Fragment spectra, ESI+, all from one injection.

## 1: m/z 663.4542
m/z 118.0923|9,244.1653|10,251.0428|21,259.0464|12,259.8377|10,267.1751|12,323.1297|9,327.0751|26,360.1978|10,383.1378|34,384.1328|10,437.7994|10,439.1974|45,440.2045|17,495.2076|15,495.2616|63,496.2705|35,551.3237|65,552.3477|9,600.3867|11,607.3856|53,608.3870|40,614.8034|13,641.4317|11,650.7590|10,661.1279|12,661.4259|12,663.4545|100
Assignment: Ion formula C42H64O4P+; adduct and structure open. RT 10.0 min.

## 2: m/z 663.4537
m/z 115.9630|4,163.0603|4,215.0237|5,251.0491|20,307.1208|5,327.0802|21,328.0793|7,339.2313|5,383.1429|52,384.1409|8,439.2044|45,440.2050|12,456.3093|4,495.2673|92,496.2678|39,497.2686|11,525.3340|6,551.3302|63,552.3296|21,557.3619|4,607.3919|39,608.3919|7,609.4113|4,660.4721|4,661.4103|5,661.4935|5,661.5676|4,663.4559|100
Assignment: Ion formula C42H64O4P+; adduct and structure open. A better scan would help confirm this. RT 10.0 min.

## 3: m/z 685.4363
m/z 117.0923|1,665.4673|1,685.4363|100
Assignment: Ion formula C42H63NaO4P+; adduct and structure open. This ion alone may not settle the call. RT 10.1 min.

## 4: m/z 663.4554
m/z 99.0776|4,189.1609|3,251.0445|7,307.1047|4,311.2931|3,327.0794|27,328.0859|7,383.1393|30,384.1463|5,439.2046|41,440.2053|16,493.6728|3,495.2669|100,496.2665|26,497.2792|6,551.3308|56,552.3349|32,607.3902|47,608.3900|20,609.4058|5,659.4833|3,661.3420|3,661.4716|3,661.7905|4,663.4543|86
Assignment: Likely Tris(2,4-di-tert-butylphenyl)phosphate, CC(C)(C)c1ccc(OP(=O)(Oc2ccc(C(C)(C)C)cc2C(C)(C)C)Oc2ccc(C(C)(C)C)cc2C(C)(C)C)c(C(C)(C)C)c1 (C42H63O4P, [M+H]+). RT 10.1 min.

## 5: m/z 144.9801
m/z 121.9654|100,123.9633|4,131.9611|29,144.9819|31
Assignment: Likely inorganic or metal-containing ion. RT 10.3 min.

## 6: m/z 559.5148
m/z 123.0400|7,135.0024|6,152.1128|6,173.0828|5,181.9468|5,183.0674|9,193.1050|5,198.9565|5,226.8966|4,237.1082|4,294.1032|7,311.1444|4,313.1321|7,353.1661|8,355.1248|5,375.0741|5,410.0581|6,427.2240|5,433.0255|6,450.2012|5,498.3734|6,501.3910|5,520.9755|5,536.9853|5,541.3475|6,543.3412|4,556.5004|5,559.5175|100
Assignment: Tentative composition C34H68N2NaO2+. This ion alone may not settle the call. RT 10.3 min.

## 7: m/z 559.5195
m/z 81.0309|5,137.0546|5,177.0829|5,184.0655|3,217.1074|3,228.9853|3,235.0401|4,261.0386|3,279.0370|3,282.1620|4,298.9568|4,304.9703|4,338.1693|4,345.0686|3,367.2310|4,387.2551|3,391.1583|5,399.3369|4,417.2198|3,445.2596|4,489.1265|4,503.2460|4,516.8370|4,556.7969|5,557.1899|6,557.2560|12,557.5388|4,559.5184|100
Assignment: Tentative composition C34H68N2NaO2+. This ion alone may not settle the call. RT 10.3 min.

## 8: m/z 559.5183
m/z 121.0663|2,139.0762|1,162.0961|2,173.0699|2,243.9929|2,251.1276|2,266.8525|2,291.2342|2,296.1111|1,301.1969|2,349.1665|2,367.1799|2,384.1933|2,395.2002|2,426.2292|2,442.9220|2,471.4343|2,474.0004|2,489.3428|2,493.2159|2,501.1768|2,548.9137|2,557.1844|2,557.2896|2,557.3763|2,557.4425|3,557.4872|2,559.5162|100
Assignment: Tentative composition C34H68N2NaO2+. This ion alone may not settle the call. RT 10.3 min.

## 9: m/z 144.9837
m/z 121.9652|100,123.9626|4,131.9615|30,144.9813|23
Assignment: Tentative composition C5H2N2NaS+. A better scan would help confirm this. Much of the strong signal is not assigned to this ion. RT 10.3 min.

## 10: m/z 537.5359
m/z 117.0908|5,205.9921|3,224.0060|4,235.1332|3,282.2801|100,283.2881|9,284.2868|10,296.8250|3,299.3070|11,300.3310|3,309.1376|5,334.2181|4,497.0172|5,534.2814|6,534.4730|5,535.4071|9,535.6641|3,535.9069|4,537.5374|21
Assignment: Tentative composition C34H69N2O2+. RT 10.4 min.

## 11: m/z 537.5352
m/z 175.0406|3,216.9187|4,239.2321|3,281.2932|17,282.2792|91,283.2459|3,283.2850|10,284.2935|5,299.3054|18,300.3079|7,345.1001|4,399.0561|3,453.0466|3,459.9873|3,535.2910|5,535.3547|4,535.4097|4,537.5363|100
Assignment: Tentatively N-[2-(hexadecanoylamino)ethyl]hexadecanamide, CCCCCCCCCCCCCCCC(=O)NCCNC(=O)CCCCCCCCCCCCCCC or a related isomer (C34H68N2O2, [M+H]+). A better scan would help confirm this. RT 10.4 min.
Possible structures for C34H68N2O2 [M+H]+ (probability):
  N-[2-(hexadecanoylamino)ethyl]hexadecanamide, CCCCCCCCCCCCCCCC(=O)NCCNC(=O)CCCCCCCCCCCCCCC 0.70
  other 0.30
Peak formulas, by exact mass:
  537.5363 C34H69N2O2+ precursor
  299.3054 C18H39N2O+
  284.2935 C18H38NO+
  282.2792 C18H36NO+
  281.2932 C18H37N2+

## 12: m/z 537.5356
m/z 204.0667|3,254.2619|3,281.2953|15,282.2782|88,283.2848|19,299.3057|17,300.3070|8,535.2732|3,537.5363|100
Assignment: Tentatively N-[2-(hexadecanoylamino)ethyl]hexadecanamide, CCCCCCCCCCCCCCCC(=O)NCCNC(=O)CCCCCCCCCCCCCCC or a related isomer (C34H68N2O2, [M+H]+). A better scan would help confirm this. RT 10.4 min.
Possible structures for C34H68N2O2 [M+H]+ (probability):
  N-[2-(hexadecanoylamino)ethyl]hexadecanamide, CCCCCCCCCCCCCCCC(=O)NCCNC(=O)CCCCCCCCCCCCCCC 0.70
  other 0.30
Peak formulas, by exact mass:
  537.5363 C34H69N2O2+ precursor
  299.3057 C18H39N2O+
  282.2782 C18H36NO+
  281.2953 C18H37N2+

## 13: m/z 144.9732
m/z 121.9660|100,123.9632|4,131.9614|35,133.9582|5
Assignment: Likely inorganic or metal-containing ion. RT 10.4 min.

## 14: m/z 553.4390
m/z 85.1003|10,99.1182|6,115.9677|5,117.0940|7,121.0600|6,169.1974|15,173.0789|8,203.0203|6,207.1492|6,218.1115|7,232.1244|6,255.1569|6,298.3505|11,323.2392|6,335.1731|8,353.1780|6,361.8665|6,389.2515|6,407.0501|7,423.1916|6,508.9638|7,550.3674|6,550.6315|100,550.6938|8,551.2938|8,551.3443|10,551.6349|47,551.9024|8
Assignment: Fragments with one fitting formula: 85.1003 C6H13+. RT 10.4 min.
